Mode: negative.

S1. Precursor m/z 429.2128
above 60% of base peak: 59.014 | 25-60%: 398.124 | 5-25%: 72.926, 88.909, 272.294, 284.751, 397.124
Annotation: Ion formula C21H33O9-; adduct and structure open. This scan alone may not settle the call. The spectrum may be mixed. Observed at 4.8 min. CE 30.
Fragment ions: 59.014 = C2H3O2-

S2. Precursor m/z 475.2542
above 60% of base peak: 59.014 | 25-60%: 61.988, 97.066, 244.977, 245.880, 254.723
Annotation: Ion formula C23H39O10-; adduct and structure open. This scan alone may not settle the call. The spectrum may be mixed. Observed at 4.8 min. CE 30.

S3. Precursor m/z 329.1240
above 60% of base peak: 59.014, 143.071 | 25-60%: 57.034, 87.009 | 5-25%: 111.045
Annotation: Ion formula C15H21O8-; adduct and structure open. This scan alone may not settle the call. The spectrum may be mixed. Observed at 4.8 min. CE 30.
Fragment ions: 143.071 = C7H11O3-; 111.045 = C6H7O2-; 87.009 = C3H3O3-; 59.014 = C2H3O2-; 57.034 = C3H5O-

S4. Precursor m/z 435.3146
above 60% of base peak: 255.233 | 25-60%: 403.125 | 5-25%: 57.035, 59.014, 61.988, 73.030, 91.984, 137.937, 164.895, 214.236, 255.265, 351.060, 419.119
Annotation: No confident match or formula. Observed at 4.9 min. CE 30.

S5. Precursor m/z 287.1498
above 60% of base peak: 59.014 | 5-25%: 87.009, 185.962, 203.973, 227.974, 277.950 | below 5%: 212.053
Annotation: Best ion formula, uncertain: C14H23O6-. The spectrum may be mixed. Observed at 4.8 min. CE 30.
Fragment ions: 87.009 = C3H3O3-; 59.014 = C2H3O2-

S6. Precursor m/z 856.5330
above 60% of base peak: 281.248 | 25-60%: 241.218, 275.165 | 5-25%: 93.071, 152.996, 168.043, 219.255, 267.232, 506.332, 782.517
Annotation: Best ion formula, uncertain: C45H79NO12P-. This scan alone may not settle the call. Observed at 4.9 min. CE 30.
Fragment ions: 281.248 = C18H33O2-; 275.165 = C17H23O3-; 168.043 = C4H11NO4P-; 152.996 = C3H6O5P-; 93.071 = C7H9-

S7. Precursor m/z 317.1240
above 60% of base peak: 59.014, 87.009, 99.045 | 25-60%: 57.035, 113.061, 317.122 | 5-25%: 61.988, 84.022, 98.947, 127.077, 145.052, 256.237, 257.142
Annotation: Best ion formula, uncertain: C14H21O8-. The spectrum may be mixed. Observed at 4.9 min. CE 30.
Fragment ions: 317.122 = C14H21O8- (precursor); 127.077 = C7H11O2-; 113.061 = C6H9O2-; 99.045 = C5H7O2-; 87.009 = C3H3O3-; 59.014 = C2H3O2-; 57.035 = C3H5O-

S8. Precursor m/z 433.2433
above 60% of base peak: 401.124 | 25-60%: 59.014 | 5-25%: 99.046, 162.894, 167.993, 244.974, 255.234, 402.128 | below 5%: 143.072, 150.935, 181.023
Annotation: Best ion formula, uncertain: C21H37O9-. This scan alone may not settle the call. Some main peaks are unassigned, so the spectrum may be mixed. The spectrum may be mixed. Observed at 4.9 min. CE 30.

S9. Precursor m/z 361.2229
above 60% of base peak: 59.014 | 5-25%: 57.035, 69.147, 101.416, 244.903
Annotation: Ion formula C18H33O7-; adduct and structure open. The spectrum may be mixed. Observed at 4.8 min. CE 30.
Fragment ions: 59.014 = C2H3O2-; 57.035 = C3H5O-

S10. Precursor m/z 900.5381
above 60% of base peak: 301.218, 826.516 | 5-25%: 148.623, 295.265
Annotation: Likely the lipid PC 40:10;O (C48H76NO9P, [M+CH3COO]-). This scan alone may not settle the call. Observed at 4.8 min. CE 30.
Fragment ions: 826.516 = C48H75O9P-•

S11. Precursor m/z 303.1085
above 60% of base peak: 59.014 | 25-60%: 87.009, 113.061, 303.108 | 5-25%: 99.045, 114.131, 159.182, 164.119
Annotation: Best ion formula, uncertain: C13H19O8-. The spectrum may be mixed. Observed at 4.8 min. CE 30.
Fragment ions: 303.108 = C13H19O8- (precursor); 113.061 = C6H9O2-; 99.045 = C5H7O2-; 87.009 = C3H3O3-; 59.014 = C2H3O2-

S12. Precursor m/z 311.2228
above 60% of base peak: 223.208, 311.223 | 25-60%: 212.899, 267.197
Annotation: Best ion formula, uncertain: C18H31O4-. This scan alone may not settle the call. The spectrum may be mixed. Observed at 4.8 min. CE 30.

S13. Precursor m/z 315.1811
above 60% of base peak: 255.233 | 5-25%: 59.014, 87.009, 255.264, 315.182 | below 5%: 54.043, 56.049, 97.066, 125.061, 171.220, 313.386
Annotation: Best ion formula, uncertain: C16H27O6-. This ion alone may not settle the call. Some main peaks are unassigned, so the spectrum may be mixed. The spectrum may be mixed. Observed at 4.8 min. CE 30.

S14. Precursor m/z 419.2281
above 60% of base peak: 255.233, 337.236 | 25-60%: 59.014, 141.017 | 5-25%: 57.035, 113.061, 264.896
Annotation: Ion formula C20H35O9-; adduct and structure open. This scan alone may not settle the call. The spectrum may be mixed. Observed at 4.8 min. CE 30.
Fragment ions: 255.233 = C16H31O2-; 113.061 = C6H9O2-; 59.014 = C2H3O2-; 57.035 = C3H5O-

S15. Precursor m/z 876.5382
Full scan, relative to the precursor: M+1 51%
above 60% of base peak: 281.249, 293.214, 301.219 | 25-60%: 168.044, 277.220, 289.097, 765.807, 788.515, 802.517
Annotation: Best ion formula, uncertain: C48H79NO11P-. This scan alone may not settle the call. Observed at 4.8 min. CE 30.

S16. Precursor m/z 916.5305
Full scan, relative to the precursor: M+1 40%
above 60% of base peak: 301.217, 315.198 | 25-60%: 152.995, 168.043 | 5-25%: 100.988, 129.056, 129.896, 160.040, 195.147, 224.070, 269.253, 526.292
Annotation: Best ion formula, uncertain: C48H80NNaO12P-. This ion alone may not settle the call. Observed at 4.9 min. CE 30.
Fragment ions: 526.292 = C25H46NNaO7P-; 301.217 = C20H29O2-; 160.040 = C9H6NO2-; 129.056 = C6H9O3-; 100.988 = C3HO4-

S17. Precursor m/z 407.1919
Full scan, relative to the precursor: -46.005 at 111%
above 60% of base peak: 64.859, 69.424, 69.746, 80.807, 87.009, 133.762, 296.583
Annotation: Best ion formula, uncertain: C18H31O10-. This scan alone may not settle the call. Some main peaks are unassigned, so the spectrum may be mixed. Observed at 4.8 min. CE 30.

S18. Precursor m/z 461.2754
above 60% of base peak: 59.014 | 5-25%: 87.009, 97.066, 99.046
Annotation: Best ion formula, uncertain: C23H41O9-. This ion alone may not settle the call. The spectrum may be mixed. Observed at 4.8 min. CE 30.
Fragment ions: 99.046 = C5H7O2-; 97.066 = C6H9O-; 87.009 = C3H3O3-; 59.014 = C2H3O2-

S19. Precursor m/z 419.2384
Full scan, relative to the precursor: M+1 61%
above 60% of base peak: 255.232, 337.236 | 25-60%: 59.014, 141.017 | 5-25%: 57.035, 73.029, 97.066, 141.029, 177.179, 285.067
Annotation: Unassigned. Observed at 4.9 min. CE 30.

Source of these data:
MS platform: Thermo Orbitrap ID-X Tribrid
Run type: pooled QC
Method: negative mode lipidomics, C18
This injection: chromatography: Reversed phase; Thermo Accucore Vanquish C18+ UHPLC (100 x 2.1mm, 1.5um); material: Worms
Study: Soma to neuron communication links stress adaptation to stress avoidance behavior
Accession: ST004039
